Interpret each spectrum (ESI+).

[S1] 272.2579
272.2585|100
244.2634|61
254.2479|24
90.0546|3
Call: Ion C16H34NO2+, likely [M+H]+ of C16H33NO2; structure open. It comes off at 418 s.
Peak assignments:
90.0546 C3H8NO2+
244.2634 C15H34NO+ (loss of CO)
254.2479 C16H32NO+ (loss of H2O)
272.2585 C16H34NO2+ precursor

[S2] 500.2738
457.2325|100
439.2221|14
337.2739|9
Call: Tentatively the lipid LPE 18:2 (C23H44NO7P, [M+Na]+). It comes off at 419 s.
Peak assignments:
337.2739 C21H37O3+
439.2221 C21H37NaO6P+ (loss of C2H7NO)
457.2325 C21H39NaO7P+ (loss of C2H5N)

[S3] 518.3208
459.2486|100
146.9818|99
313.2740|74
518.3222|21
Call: Tentatively the lipid LPC 16:0 (C24H50NO7P, [M+Na]+). It comes off at 426 s.
Peak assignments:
146.9818 C2H5NaO4P+
313.2740 C19H37O3+
459.2486 C21H41NaO7P+ (loss of C3H9N)
518.3222 C24H50NNaO7P+ precursor

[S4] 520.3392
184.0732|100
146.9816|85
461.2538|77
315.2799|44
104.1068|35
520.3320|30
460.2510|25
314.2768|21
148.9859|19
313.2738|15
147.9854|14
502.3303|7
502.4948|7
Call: Tentatively the lipid LPC 18:2 (C26H50NO7P, [M+H]+). It comes off at 426 s.

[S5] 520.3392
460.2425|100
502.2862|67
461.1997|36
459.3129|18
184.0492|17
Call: Composition C26H51NO7P+; not identified further. A better scan would help confirm this. Much of the strong signal is not assigned to this ion. It comes off at 427 s.

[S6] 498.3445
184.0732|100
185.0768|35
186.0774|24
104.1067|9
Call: Tentative composition C24H51NO7P+. Likely class: Glycerophospholipids. What was isolated is the M+2 isotope of that ion. It comes off at 429 s.

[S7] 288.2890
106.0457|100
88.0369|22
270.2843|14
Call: Tentative composition C17H38NO2+. Much of the strong signal is not assigned to this ion. It comes off at 439 s.

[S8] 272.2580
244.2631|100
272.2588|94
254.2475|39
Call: Ion C16H34NO2+, likely [M+H]+ of C16H33NO2; structure open. It comes off at 439 s.
Peak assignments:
244.2631 C15H34NO+ (loss of CO)
254.2475 C16H32NO+ (loss of H2O)
272.2588 C16H34NO2+ precursor

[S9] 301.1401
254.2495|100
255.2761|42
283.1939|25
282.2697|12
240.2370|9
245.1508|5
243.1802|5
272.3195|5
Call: Composition C16H22NaO4+; not identified further. A better scan would help confirm this. Much of the strong signal is not assigned to this ion. It comes off at 441 s.

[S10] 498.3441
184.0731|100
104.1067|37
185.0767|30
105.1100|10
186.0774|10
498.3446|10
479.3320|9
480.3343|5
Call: Tentative composition C24H51NO7P+. What was isolated is the M+2 isotope of that ion. It comes off at 443 s.

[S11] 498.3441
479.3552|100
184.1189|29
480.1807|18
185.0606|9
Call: Tentative composition C24H51NO7P+. What was isolated is the M+2 isotope of that ion. It comes off at 443 s.

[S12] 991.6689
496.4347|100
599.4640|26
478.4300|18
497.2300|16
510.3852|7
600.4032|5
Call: Composition C48H101N2O14P2+; not identified further. A better scan would help confirm this. It comes off at 443 s.
Peak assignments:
496.4347 C30H58NO4+

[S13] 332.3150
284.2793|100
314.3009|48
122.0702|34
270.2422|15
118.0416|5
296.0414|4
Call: Tentative composition C19H42NO3+. A better scan would help confirm this. It comes off at 444 s.

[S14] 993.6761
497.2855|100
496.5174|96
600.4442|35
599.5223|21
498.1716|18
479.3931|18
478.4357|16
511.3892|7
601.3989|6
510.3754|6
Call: Composition C48H101N2O14P2+; not identified further. What was isolated is the M+2 isotope of that ion. It comes off at 447 s.

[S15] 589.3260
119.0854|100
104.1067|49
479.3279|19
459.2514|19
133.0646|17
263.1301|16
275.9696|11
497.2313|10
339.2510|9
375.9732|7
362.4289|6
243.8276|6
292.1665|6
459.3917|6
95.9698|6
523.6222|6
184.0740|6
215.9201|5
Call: Low-mass fragments fit 119.0854 C9H11+, 104.1067 C5H14NO+. Commonly read as 104.1067 (choline), though other structures fit. It comes off at 452 s.

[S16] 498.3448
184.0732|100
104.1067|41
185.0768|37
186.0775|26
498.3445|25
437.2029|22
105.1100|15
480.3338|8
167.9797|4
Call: Composition C24H51NO7P+; not identified further. Likely class: Glycerophospholipids. What was isolated is the M+2 isotope of that ion. It comes off at 455 s.

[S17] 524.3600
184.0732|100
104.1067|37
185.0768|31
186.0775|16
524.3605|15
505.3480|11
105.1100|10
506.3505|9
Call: Composition C26H53NO7P+; not identified further. Likely class: Glycerophospholipids. What was isolated is the M+2 isotope of that ion. It comes off at 457 s.

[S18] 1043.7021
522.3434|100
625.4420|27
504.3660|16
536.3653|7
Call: Tentative composition C52H105N2O14P2+. A better scan would help confirm this. Much of the strong signal is not assigned to this ion. It comes off at 461 s.

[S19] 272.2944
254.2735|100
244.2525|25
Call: Composition C17H38NO+; not identified further. A better scan would help confirm this. It comes off at 467 s.

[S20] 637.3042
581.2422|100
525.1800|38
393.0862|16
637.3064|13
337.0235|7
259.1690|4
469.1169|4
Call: Formula candidates: C29H49O15+ (score 0.88, explains 93%). Top candidate: [M+H]+ of C29H48O15. Under C29H49O15+: assigned ions: 581.2422 C25H41O15+, 525.1800 C21H33O15+, 469.1169 C17H25O15+, 393.0862 C11H21O15+, 337.0235 C7H13O15+, 259.1690 C17H23O2+. Losses from the precursor: C4H8 to 581.2422. It comes off at 478 s.

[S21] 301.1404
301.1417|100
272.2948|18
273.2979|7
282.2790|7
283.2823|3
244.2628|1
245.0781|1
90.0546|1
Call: Tentative composition C16H22NaO4+. This ion alone may not settle the call. It comes off at 490 s.

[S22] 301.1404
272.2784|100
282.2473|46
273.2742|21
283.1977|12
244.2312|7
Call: Tentative composition C16H22NaO4+. This ion alone may not settle the call. Much of the strong signal is not assigned to this ion. It comes off at 491 s.

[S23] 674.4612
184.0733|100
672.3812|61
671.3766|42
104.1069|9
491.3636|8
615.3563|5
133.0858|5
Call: Low-mass fragments fit 133.0858 C6H13O3+, 104.1069 C5H14NO+. It comes off at 491 s.

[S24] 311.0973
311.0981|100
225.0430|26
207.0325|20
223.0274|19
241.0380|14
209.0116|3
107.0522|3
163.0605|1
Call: Reads as siloxane background ion. It comes off at 497 s.

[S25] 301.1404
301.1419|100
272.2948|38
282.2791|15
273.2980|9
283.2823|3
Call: Composition C16H22NaO4+; not identified further. This ion alone may not settle the call. It comes off at 500 s.

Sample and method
Source: Homo sapiens
Preparation in this study: Modified Folch chloroform/methanol extraction of 25 µL plasma; reversed-phase CSH C18 LC with positive ESI on an LTQ Orbitrap Velos; Agilent 6560 IM-QTOF also used.
Extract: modified Folch chloroform/methanol
Material: plasma
Method: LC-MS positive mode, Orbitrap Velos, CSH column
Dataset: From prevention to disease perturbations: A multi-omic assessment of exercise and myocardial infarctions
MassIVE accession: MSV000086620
